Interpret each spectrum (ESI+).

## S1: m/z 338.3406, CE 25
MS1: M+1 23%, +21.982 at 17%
81.0702 [11] [C6H9+]
83.0860 [19] [C6H11+]
85.1014 [5] [C6H13+]
95.0858 [13] [C7H11+]
97.1014 [22] [C7H13+]
100.0759 [6] [C5H10NO+]
109.1012 [11] [C8H13+]
111.0804 [7] [C7H11O+]
111.1169 [14] [C8H15+]
114.0914 [10] [C6H12NO+]
121.1011 [9] [C9H13+]
123.1166 [6] [C9H15+]
125.0963 [6] [C8H13O+]
125.1325 [6] [C9H17+]
128.1069 [8] [C7H14NO+]
135.1166 [13] [C10H15+]
139.1115 [5] [C9H15O+]
149.1323 [11] [C11H17+]
163.1478 [7] [C12H19+]
303.3038 [28]
321.3143 [29]
338.3408 [100] [C22H44NO+ (precursor)]
ID: The ion is C22H44NO+. Likely class: Fatty Acyls. Possibly formed in the source. Estimated probability 1.00. Retention 6.3 min.

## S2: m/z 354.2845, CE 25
87.0442 [5] [C4H7O2+]
90.9769 [9]
91.0575 [4]
103.0755 [100] [C5H11O2+]
119.0700 [4] [C5H11O3+]
175.1326 [4]
285.0095 [7]
ID: Tentative composition C17H40NO6+. Estimated probability 0.67. Retention 6.3 min.
Chance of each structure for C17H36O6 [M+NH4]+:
- CCCCOCCOCCOCOCCOCCOCCCC: 0.34
- none of these: 0.66

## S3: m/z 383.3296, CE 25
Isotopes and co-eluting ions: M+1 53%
80.9481 [1]
81.0703 [7] [C6H9+]
83.0858 [2] [C6H11+]
85.1014 [1] [C6H13+]
90.9770 [2]
95.0856 [2] [C7H11+]
99.0802 [1] [C6H11O+]
109.1012 [3] [C8H13+]
123.1170 [1] [C9H15+]
127.1114 [1] [C8H15O+]
155.1440 [1] [C10H19O+]
157.1004 [1] [C12H13+]
246.8582 [1]
246.9464 [1]
247.2421 [1] [C18H31+]
314.8476 [2]
327.0771 [2]
336.8965 [1]
360.0270 [1]
365.3218 [2] [C27H41+ loss of H2O]
383.3298 [100] [C27H43O+ (precursor)]
ID: C27H43O+; most likely C27H42O as [M+H]+. No structure assigned. This scan alone may not settle the call. Estimated probability 0.71. Retention 6.3 min.
Chance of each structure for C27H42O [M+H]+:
- 3,5-cholestadien-7-one, CC(C)CCCC(C)C1CCC2C3C(=O)C=C4C=CCCC4(C)C3CCC12C: 0.24
- CC(C)CCCC(C)C1CCC2C3C(C=O)=C4C=CCCC4(C)C3CCC12C: 0.08
- CC(C)CCCC(C)C1CCC2C3C=CC4=CC(O)C=CC4(C)C3CCC12C: 0.06
- CC(C)CCCC(C)C1CCC2C3CC(=O)C4=CC=CCC4(C)C3CCC12C: 0.03
- CC(C)CCCC(C)C1CCC2C3CC=C4C(=O)C=CCC4(C)C3CCC12C: 0.03
- none of these: 0.56

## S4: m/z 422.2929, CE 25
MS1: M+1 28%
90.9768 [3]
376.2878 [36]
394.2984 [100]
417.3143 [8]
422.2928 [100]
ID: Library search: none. Ranked ion formulas (unconfirmed): C21H44NO5S+ (65% of fragment height). If right, neutral C21H43NO5S, [M+H]+. If C21H44NO5S+: main product ions: 394.2984 C20H44NO4S+, 376.2878 C20H42NO3S+. Mass differences fit CO to 394.2984, CH2O2 to 376.2878. Retention 6.3 min.

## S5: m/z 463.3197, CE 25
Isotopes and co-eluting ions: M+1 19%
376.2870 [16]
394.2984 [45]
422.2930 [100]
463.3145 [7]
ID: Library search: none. Ranked ion formulas (unconfirmed): C25H44N4O2P+ (79% of fragment height). Retention 6.3 min.

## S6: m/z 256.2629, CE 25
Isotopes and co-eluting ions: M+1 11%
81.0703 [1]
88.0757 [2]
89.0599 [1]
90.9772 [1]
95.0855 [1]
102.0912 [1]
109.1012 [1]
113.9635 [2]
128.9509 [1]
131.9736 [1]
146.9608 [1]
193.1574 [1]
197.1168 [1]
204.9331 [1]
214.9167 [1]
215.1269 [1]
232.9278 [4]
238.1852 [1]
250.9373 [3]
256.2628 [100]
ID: Tentative composition C16H34NO+. The call may need more than this one scan. Retention 6.3 min.

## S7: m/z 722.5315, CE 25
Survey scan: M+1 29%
184.0730 [100] [C5H15NO4P+]
419.2211 [3]
420.2251 [5]
ID: Tentative composition C38H77NO9P+. Likely class: Glycerophospholipids. Estimated probability 0.77. Retention 6.3 min.

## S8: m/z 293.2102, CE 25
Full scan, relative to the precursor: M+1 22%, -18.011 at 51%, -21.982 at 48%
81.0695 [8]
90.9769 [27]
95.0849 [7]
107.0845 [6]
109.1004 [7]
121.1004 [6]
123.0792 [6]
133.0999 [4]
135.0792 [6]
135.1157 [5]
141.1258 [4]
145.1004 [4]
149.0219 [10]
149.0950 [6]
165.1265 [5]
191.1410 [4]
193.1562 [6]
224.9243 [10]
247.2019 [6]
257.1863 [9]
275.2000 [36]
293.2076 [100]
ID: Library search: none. No confident formula. Mass differences fit H2O to 275.2000. Fragments with one fitting formula: 81.0695 C6H9+. Retention 6.3 min.

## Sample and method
Species: Homo sapiens
Mass spectrometer: ABI Sciex 6600 TripleTOF
Strain: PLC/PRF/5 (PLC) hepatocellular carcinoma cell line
Material: Cultured cells
Genotype: wild type
Run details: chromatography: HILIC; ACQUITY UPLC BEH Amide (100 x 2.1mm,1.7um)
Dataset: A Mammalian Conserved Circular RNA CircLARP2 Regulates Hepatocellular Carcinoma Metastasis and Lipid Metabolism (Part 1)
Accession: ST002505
